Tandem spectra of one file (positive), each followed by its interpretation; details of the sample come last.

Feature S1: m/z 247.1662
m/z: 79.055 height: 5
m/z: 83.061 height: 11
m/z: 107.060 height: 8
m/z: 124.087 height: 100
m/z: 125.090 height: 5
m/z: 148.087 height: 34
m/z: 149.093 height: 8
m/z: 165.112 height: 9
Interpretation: Main product ions: 148.087 C8H10N3+, 124.087 C6H10N3+, 83.061 C4H7N2+. Ion formula probably C12H19N6+. tR 7.0 min.

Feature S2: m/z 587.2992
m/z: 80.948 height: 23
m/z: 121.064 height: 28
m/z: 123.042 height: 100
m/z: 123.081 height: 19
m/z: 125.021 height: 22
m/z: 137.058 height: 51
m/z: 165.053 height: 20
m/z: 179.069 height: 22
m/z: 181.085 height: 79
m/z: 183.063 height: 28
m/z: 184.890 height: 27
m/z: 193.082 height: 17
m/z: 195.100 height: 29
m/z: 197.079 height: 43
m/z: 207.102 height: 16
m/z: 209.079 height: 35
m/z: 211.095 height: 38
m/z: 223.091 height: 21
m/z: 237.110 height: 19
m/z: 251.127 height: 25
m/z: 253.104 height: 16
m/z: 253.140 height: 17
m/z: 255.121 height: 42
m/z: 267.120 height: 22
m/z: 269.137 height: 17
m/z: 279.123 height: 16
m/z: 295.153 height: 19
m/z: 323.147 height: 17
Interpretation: Ranked ion formulas (unconfirmed): C34H44NaO7+ (score 0.11, explains 87%). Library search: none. tR 8.5 min.

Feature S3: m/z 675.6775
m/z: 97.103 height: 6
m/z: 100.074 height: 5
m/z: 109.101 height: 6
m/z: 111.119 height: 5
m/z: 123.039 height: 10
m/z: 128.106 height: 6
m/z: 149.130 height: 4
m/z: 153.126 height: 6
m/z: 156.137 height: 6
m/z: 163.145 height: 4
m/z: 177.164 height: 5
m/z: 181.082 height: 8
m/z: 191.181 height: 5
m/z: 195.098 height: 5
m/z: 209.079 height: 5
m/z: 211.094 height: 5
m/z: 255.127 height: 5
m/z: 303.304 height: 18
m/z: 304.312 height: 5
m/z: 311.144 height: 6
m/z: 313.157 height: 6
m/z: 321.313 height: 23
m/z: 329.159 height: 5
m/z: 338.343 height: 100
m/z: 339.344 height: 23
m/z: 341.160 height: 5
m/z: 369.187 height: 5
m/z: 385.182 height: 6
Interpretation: Composition C44H87N2O2+; not identified further. This scan alone may not settle the call. tR 8.9 min.

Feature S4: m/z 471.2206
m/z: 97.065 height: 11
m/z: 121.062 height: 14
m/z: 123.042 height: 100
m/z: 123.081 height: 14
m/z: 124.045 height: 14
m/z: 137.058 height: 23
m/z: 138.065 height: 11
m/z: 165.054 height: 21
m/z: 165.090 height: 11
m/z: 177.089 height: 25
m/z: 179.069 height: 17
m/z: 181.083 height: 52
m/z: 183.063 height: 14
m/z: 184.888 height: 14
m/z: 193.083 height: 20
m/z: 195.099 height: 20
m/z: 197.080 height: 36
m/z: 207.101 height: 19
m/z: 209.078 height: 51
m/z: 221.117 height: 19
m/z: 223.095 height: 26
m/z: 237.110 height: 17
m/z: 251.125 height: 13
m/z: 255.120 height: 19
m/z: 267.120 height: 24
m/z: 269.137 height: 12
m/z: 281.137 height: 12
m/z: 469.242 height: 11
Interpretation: Ranked ion formulas (unconfirmed): C21H36NaO10+ (score 0.17, explains 96%). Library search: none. tR 9.3 min.

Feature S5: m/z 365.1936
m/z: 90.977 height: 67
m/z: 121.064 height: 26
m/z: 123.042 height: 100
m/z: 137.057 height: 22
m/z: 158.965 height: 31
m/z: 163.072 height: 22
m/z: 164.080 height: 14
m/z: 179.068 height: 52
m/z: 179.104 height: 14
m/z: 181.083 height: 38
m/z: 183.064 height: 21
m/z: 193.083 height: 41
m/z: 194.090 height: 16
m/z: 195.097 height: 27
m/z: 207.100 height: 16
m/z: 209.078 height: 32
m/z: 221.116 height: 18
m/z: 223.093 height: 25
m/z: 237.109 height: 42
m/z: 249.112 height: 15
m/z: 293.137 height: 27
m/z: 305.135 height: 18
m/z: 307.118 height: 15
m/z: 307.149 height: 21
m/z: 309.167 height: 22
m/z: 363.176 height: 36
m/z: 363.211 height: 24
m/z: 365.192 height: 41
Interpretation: Ion formula probably C18H30NaO6+. The call may need more than this one scan. tR 11.0 min.

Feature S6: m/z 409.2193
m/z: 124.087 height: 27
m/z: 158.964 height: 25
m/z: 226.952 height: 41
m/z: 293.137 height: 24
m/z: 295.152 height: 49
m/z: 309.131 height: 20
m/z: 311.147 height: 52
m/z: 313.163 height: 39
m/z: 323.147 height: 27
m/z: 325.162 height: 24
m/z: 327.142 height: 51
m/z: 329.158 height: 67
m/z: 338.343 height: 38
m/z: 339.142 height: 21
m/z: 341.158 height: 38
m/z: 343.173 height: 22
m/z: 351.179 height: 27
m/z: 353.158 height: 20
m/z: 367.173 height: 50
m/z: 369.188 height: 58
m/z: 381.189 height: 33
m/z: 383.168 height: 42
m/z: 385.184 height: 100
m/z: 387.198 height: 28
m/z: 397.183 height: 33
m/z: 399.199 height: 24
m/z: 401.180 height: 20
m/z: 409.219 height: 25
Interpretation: Neutral losses: C2H4 to 381.189, C3H6 to 367.173, C4H8 to 353.158, C5H8 to 341.158. No confident formula. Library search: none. tR 12.0 min.

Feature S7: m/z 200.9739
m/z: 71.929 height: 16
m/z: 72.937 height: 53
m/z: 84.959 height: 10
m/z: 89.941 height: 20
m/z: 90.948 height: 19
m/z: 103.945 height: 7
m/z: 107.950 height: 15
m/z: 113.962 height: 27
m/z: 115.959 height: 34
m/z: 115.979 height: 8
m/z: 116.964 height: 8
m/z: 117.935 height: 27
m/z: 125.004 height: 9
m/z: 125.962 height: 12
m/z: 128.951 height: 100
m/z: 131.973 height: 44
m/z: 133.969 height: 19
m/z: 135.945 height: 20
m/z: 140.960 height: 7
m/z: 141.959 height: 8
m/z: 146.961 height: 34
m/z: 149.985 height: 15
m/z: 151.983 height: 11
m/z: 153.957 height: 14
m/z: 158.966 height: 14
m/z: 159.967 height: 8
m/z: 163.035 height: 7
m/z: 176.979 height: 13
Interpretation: Likely inorganic or metal-containing ion. tR 12.5 min.

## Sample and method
Mass spectrometer: maXis
Study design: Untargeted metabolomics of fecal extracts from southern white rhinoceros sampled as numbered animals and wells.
Sample: run type: blank; method: C18 RP-UHPLC, positive mode, Bruker maXis Impact
Data set: SD Zoo - TheWilds - Maxis
Accession: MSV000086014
